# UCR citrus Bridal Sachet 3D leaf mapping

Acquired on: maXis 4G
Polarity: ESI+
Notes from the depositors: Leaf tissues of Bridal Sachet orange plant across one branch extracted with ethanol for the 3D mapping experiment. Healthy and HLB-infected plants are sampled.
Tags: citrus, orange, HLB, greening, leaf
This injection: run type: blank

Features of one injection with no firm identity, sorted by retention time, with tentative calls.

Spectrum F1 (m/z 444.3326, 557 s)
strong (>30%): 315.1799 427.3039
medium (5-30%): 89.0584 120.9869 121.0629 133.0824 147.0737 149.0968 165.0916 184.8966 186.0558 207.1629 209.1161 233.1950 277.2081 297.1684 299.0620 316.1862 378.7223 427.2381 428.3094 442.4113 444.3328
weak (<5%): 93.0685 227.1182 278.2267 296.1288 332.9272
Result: Likely CC(C)(C)CC(C)(C)c1ccc(OCCOCCOCCOCCOCCO)cc1 (C24H42O6, [M+NH4]+). Likely class: Benzene and substituted derivatives. A better scan would help confirm this.
Candidates for C24H42O6 [M+NH4]+, with the chance of each: CC(C)(C)CC(C)(C)c1ccc(OCCOCCOCCOCCOCCO)cc1 0.72; other 0.28
Annotated peaks: 93.0685: C7H9+; 149.0968: C10H13O+; 209.1161: C12H17O3+; 315.1799: C16H27O6+ from *c1ccc(OCCOCCOCCOCCOCCO)cc1; 427.3039: C24H43O6+; 444.3328: C24H46NO6+ precursor

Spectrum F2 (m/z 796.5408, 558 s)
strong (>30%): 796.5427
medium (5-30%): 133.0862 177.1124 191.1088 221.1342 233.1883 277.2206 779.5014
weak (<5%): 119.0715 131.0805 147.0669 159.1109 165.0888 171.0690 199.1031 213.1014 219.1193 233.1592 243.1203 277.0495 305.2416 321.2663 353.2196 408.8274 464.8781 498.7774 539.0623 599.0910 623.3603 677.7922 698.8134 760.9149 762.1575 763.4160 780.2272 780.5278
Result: Tentative composition C40H78NO14+. A better scan would help confirm this.

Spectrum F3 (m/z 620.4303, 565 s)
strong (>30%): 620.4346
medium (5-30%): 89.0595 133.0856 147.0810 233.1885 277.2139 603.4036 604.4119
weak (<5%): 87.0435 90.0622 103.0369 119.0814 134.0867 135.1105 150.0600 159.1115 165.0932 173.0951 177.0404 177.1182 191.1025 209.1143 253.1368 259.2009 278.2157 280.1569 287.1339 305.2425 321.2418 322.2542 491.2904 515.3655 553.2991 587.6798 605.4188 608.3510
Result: Tentatively CCCCCCCCc1ccc(OCCOCCOCCOCCOCCOCCOCCOCCOCCO)cc1 or a related isomer (C32H58O10, [M+NH4]+). A better scan would help confirm this.
Candidates for C32H58O10 [M+NH4]+, with the chance of each: Igepal CA, CC(C)(C)CC(C)(C)c1ccc(OCCOCCOCCOCCOCCOCCOCCOCCOCCO)cc1 0.19; CCCCCCCCc1ccc(OCCOCCOCCOCCOCCOCCOCCOCCOCCO)cc1 0.16; other 0.65
Annotated peaks: 87.0435: C4H7O2+; 89.0595: C4H9O2+; 133.0856: C6H13O3+; 147.0810: C10H11O+; 173.0951: C12H13O+; 177.0404: C6H9O6+; 277.2139: C18H29O2+; 287.1339: C10H23O9+; 321.2418: C20H33O3+; 322.2542: C23H32N+; 603.4036: C32H59O10+; 620.4346: C32H62NO10+ precursor

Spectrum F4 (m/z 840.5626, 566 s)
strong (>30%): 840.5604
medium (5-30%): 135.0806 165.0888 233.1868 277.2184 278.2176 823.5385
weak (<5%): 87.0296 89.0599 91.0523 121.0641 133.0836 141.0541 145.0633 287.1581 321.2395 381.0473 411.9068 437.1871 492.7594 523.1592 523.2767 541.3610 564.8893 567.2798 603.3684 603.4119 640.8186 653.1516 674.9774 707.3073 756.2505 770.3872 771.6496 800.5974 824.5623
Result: Tentative composition C42H82NO15+. A better scan would help confirm this.

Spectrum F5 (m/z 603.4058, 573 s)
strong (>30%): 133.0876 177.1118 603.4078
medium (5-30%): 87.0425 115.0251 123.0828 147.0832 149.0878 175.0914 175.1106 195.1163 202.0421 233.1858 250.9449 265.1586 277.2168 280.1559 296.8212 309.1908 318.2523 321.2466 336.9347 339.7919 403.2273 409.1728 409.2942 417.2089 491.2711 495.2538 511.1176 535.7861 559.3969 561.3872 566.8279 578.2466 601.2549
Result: Composition C32H59O10+; not identified further. This ion alone may not settle the call.

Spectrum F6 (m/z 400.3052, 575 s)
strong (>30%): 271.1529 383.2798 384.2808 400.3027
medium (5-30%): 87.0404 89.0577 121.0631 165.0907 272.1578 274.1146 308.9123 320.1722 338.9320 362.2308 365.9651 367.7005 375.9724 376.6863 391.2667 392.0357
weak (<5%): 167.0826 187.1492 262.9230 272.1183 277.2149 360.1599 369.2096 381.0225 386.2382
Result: Composition C22H42NO5+; not identified further. A better scan would help confirm this.
Annotated peaks: 271.1529: C14H23O5+; 383.2798: C22H39O5+; 400.3027: C22H42NO5+ precursor

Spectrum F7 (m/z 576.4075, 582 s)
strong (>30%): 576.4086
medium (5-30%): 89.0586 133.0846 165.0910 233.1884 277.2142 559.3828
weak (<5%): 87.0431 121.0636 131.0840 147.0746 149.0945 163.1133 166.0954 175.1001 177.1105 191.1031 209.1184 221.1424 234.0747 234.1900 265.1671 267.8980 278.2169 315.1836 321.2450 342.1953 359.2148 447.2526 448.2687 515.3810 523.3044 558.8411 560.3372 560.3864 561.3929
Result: [M+NH4]+ of C30H54O9; best candidate, uncertain: Anapoe-X-114, CC(C)(C)CC(C)(C)c1ccc(OCCOCCOCCOCCOCCOCCOCCOCCO)cc1. Likely class: Benzene and substituted derivatives.
Candidates for C30H54O9 [M+NH4]+, with the chance of each: Anapoe-X-114, CC(C)(C)CC(C)(C)c1ccc(OCCOCCOCCOCCOCCOCCOCCOCCO)cc1 0.56; CCCCCCCCc1ccc(OCCOCCOCCOCCOCCOCCOCCOCCO)cc1 0.04; other 0.40
Annotated peaks: 87.0431: C4H7O2+; 89.0586: C4H9O2+; 131.0840: C10H11+; 133.0846: C6H13O3+; 149.0945: C10H13O+; 234.0747: C12H12NO4+; 277.2142: C18H29O2+; 559.3828: C30H55O9+; 576.4086: C30H58NO9+ precursor

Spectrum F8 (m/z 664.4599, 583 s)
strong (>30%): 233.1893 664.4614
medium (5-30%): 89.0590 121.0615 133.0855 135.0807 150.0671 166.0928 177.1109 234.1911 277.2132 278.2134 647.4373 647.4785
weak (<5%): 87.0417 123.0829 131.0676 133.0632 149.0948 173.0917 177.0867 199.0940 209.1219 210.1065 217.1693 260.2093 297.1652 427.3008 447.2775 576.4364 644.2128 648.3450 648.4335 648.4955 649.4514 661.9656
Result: Ion C34H66NO11+, likely [M+NH4]+ of C34H62O11; structure open. A better scan would help confirm this.
Candidates for C34H62O11 [M+NH4]+, with the chance of each: CCCCCCCCc1ccc(OCCOCCOCCOCCOCCOCCOCCOCCOCCOCCO)cc1 0.31; CC(C)CCCCCc1ccc(OCCOCCOCCOCCOCCOCCOCCOCCOCCOCCO)cc1 0.07; CC(C)(C)c1ccc(OCCOCCOCCOCCOCCOCCOCCOCCOCCOCCO)c(C(C)(C)C)c1 0.06; other 0.56
Annotated peaks: 89.0590: C4H9O2+; 133.0632: C9H9O+; 133.0855: C6H13O3+; 135.0807: C9H11O+; 149.0948: C10H13O+; 199.0940: C10H15O4+; 277.2132: C18H29O2+; 297.1652: C23H21+; 427.3008: C24H43O6+; 647.4373: C34H63O11+; 648.4335: C33H62NO11+; 664.4614: C34H66NO11+ precursor

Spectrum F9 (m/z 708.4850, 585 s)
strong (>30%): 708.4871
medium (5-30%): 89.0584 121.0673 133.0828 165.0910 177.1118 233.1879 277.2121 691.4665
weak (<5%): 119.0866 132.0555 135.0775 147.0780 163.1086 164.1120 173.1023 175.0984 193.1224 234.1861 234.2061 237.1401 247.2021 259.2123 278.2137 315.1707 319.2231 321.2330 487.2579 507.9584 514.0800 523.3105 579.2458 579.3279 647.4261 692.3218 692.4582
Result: Composition C36H70NO12+; not identified further. A better scan would help confirm this.
Annotated peaks: 89.0584: C4H9O2+; 119.0866: C9H11+; 193.1224: C12H17O2+; 234.1861: C15H24NO+; 234.2061: C12H28NO3+; 315.1707: C23H23O+; 319.2231: C20H31O3+; 523.3105: C25H47O11+; 691.4665: C36H67O12+; 692.4582: C35H66NO12+; 708.4871: C36H70NO12+ precursor

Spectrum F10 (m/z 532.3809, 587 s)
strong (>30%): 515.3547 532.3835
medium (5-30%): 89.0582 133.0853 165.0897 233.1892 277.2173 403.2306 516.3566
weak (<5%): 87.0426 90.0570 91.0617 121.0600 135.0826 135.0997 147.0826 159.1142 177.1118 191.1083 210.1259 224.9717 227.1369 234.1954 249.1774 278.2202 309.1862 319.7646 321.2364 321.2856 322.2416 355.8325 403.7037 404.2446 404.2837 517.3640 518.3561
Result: Likely CC(C)(C)CC(C)(C)c1ccc(OCCOCCOCCOCCOCCOCCOCCO)cc1 (C28H50O8, [M+NH4]+). Likely class: Benzene and substituted derivatives.
Candidates for C28H50O8 [M+NH4]+, with the chance of each: CC(C)(C)CC(C)(C)c1ccc(OCCOCCOCCOCCOCCOCCOCCO)cc1 0.74; CCCCCC(C)(C)c1ccc(OCCOCCOCCOCCOCCOCCOCCO)cc1 0.04; other 0.22
Annotated peaks: 87.0426: C4H7O2+; 277.2173: C18H29O2+ from *CCOCCOc1ccc(C(C)(C)CC(C)(C)C)cc1; 403.2306: C20H35O8+ from *c1ccc(OCCOCCOCCOCCOCCOCCOCCO)cc1; 515.3547: C28H51O8+; 532.3835: C28H54NO8+ precursor

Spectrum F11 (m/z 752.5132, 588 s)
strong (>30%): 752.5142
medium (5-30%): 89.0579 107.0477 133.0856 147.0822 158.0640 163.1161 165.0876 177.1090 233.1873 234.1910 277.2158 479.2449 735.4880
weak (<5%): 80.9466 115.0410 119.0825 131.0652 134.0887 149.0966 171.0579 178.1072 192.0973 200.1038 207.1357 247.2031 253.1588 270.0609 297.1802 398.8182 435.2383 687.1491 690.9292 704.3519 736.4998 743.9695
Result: Tentative composition C38H74NO13+.
Candidates for C38H70O13 [M+NH4]+, with the chance of each: CCCCCCCCc1ccc(OCCOCCOCCOCCOCCOCCOCCOCCOCCOCCOCCOCCO)cc1 0.07; CC(C)(C)CC(C)(C)c1ccc(OCCOCCOCCOCCOCCOCCOCCOCCOCCOCCOCCOCCO)cc1 0.04; other 0.89
Annotated peaks: 89.0579: C4H9O2+; 107.0477: C7H7O+; 133.0856: C6H13O3+; 149.0966: C10H13O+; 178.1072: C7H16NO4+; 207.1357: C13H19O2+; 247.2031: C17H27O+; 253.1588: C18H21O+; 270.0609: C11H12NO7+; 277.2158: C18H29O2+; 479.2449: C22H39O11+; 735.4880: C38H71O13+; 752.5142: C38H74NO13+ precursor

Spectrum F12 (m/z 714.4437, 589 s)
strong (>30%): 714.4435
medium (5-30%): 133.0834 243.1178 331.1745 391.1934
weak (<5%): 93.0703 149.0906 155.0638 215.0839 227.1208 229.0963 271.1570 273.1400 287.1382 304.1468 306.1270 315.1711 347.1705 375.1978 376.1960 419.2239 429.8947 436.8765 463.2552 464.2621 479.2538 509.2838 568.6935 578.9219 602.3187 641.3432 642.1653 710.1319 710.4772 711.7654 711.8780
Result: Low-mass fragments fit 149.0906 C5H13N2O3+, 93.0703 C7H9+.

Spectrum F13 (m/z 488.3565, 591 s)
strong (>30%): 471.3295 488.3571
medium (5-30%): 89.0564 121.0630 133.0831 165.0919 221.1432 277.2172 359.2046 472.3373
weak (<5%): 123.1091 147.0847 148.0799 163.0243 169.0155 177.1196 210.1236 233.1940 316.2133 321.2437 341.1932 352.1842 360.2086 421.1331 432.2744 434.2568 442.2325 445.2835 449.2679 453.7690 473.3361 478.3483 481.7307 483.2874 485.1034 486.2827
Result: Ion C26H50NO7+, likely [M+NH4]+ of C26H46O7; structure open. Likely class: Benzene and substituted derivatives. A better scan would help confirm this.
Candidates for C26H46O7 [M+NH4]+, with the chance of each: CC(C)(C)CC(C)(C)c1ccc(OCCOCCOCCOCCOCCOCCO)cc1 0.47; other 0.53
Annotated peaks: 359.2046: C18H31O7+; 471.3295: C26H47O7+; 488.3571: C26H50NO7+ precursor

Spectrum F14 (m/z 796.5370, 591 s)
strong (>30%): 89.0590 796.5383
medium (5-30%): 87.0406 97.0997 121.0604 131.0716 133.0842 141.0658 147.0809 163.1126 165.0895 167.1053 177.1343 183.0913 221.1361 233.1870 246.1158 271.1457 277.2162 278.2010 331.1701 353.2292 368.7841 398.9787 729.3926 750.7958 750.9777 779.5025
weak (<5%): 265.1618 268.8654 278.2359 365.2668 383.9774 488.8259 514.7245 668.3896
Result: Tentative composition C40H78NO14+. A better scan would help confirm this.
Candidates for C40H74O14 [M+NH4]+, with the chance of each: CCCCCCCCc1ccc(OCCOCCOCCOCCOCCOCCOCCOCCOCCOCCOCCOCCOCCO)cc1 0.07; Triton X-100.13, CC(C)(C)CC(C)(C)c1ccc(OCCOCCOCCOCCOCCOCCOCCOCCOCCOCCOCCOCCOCCO)cc1 0.05; other 0.88
Annotated peaks: 89.0590: C4H9O2+; 97.0997: C7H13+; 133.0842: C6H13O3+; 147.0809: C10H11O+; 163.1126: C11H15O+; 167.1053: C10H15O2+; 221.1361: C10H21O5+; 265.1618: C12H25O6+; 271.1457: C21H19+; 277.2162: C18H29O2+; 331.1701: C23H23O2+; 353.2292: C20H33O5+; 365.2668: C22H37O4+; 796.5383: C40H78NO14+ precursor

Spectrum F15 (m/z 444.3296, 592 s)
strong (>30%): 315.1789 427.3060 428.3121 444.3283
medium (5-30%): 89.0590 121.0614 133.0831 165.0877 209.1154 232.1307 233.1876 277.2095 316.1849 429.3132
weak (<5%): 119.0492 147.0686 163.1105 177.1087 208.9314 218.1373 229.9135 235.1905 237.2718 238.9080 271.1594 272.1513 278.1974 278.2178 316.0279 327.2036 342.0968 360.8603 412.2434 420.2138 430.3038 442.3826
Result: Likely CC(C)(C)CC(C)(C)c1ccc(OCCOCCOCCOCCOCCO)cc1 (C24H42O6, [M+NH4]+). Likely class: Benzene and substituted derivatives.
Candidates for C24H42O6 [M+NH4]+, with the chance of each: CC(C)(C)CC(C)(C)c1ccc(OCCOCCOCCOCCOCCO)cc1 0.73; CCCCCC(C)(C)c1ccc(OCCOCCOCCOCCOCCO)cc1 0.05; other 0.22
Annotated peaks: 119.0492: C8H7O+; 209.1154: C12H17O3+; 232.1307: C14H18NO2+; 315.1789: C16H27O6+ from *c1ccc(OCCOCCOCCOCCOCCO)cc1; 427.3060: C24H43O6+; 444.3283: C24H46NO6+ precursor

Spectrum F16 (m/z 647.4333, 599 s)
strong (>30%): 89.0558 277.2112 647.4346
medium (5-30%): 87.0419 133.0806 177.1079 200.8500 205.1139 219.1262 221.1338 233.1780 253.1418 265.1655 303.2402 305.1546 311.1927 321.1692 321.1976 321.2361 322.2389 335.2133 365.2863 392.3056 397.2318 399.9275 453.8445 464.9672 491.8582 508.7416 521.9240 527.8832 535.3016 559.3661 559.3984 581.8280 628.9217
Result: Tentative composition C34H63O11+. A better scan would help confirm this. Much of the strong signal is not assigned to this ion.
